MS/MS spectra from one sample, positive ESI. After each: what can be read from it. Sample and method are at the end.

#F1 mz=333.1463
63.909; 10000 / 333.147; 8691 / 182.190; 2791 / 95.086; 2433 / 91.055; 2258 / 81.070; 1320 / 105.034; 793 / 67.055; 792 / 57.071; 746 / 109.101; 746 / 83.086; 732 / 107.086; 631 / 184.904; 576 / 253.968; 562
Small ions: 109.101 C8H13+, 107.086 C8H11+, 95.086 C7H11+, 91.055 C7H7+, 83.086 C6H11+, 81.070 C6H9+. RT = 366 s

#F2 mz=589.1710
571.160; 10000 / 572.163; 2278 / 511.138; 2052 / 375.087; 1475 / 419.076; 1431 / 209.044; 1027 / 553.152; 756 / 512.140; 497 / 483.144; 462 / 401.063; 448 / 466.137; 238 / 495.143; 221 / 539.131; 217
Unassigned. RT = 380 s

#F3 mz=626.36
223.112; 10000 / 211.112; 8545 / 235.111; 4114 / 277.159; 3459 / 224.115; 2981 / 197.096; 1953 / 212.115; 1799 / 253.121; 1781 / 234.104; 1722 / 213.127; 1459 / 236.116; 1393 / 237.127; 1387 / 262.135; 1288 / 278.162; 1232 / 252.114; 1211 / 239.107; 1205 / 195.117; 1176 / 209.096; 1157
No annotation. RT = 395 s

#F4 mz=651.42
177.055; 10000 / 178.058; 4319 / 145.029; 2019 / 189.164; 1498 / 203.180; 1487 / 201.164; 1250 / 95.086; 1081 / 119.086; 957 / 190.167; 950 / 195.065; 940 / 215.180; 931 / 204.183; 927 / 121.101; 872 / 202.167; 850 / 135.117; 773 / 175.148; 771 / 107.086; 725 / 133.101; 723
Small ions: 135.117 C10H15+, 133.101 C10H13+, 121.101 C9H13+, 119.086 C9H11+, 107.086 C8H11+, 95.086 C7H11+. RT = 398 s

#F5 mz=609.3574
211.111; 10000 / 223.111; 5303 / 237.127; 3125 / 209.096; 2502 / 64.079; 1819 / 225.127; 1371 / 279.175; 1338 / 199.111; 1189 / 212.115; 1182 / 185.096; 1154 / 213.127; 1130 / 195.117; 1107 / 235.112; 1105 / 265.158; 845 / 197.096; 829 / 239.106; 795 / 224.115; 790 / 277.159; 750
No confident match or formula. RT = 404 s

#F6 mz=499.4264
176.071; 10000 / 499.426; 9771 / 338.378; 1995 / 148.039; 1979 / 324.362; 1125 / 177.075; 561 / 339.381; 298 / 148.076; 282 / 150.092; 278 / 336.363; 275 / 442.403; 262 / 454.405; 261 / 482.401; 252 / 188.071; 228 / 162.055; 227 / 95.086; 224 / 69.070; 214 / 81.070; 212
Small ions: 148.039 C8H6NO2+. RT = 411 s

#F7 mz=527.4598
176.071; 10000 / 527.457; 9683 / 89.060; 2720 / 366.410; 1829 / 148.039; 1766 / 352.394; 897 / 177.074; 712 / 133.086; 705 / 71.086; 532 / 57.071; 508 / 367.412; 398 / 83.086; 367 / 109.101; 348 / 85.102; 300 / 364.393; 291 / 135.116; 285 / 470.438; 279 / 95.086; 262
Small ions: 148.039 C8H6NO2+, 133.086 C6H13O3+, 89.060 C4H9O2+. RT = 430 s

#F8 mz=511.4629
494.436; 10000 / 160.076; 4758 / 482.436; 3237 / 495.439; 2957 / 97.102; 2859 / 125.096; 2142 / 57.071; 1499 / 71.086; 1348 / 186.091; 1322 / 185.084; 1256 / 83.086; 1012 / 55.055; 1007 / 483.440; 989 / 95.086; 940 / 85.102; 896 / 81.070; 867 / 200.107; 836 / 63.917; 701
Small ions: 160.076 C10H10NO+, 125.096 C8H13O+, 97.102 C7H13+, 95.086 C7H11+, 85.102 C6H13+, 83.086 C6H11+, 81.070 C6H9+, 71.086 C5H11+. RT = 436 s

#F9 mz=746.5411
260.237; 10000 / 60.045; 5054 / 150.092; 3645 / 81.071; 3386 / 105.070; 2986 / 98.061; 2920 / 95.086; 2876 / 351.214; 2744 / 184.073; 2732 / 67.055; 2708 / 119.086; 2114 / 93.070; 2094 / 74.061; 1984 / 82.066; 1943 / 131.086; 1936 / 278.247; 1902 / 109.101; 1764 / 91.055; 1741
Small ions: 150.092 C9H12NO+, 131.086 C10H11+, 119.086 C9H11+, 109.101 C8H13+, 105.070 C8H9+, 98.061 C5H8NO+, 95.086 C7H11+, 93.070 C7H9+, 91.055 C7H7+, 82.066 C5H8N+, 74.061 C3H8NO+. RT = 495 s

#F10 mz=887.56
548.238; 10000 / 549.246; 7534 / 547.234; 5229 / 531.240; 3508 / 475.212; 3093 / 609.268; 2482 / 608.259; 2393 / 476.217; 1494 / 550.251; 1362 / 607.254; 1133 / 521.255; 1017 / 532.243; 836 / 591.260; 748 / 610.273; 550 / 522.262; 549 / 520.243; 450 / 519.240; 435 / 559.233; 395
Best ion formula, uncertain: C55H73N4O6+. The selected precursor is its M+2 isotope peak. RT = 538 s

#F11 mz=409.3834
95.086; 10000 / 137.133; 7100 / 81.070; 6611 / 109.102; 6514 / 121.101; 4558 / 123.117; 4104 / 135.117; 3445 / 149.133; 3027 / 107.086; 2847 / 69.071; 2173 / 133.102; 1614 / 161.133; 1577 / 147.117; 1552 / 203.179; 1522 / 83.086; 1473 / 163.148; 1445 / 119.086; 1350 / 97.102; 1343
Small ions: 161.133 C12H17+, 149.133 C11H17+, 147.117 C11H15+, 137.133 C10H17+, 135.117 C10H15+, 133.102 C10H13+, 123.117 C9H15+, 121.101 C9H13+, 119.086 C9H11+, 109.102 C8H13+, 107.086 C8H11+, 97.102 C7H13+, 95.086 C7H11+. RT = 574 s

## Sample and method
Species: Euphorbiaceae
Acquired on: Q-Exactive Plus
Study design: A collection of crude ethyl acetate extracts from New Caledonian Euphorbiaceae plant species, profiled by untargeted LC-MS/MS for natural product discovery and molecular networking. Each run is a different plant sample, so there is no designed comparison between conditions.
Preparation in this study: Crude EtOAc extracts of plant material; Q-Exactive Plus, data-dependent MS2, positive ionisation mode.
Setting: New Caledonia
Method: Q-Exactive Plus, ddMS2, positive mode
Extract: ethyl acetate
Material: plant crude extract
Title: New Caledonian Euphorbiaceae part1
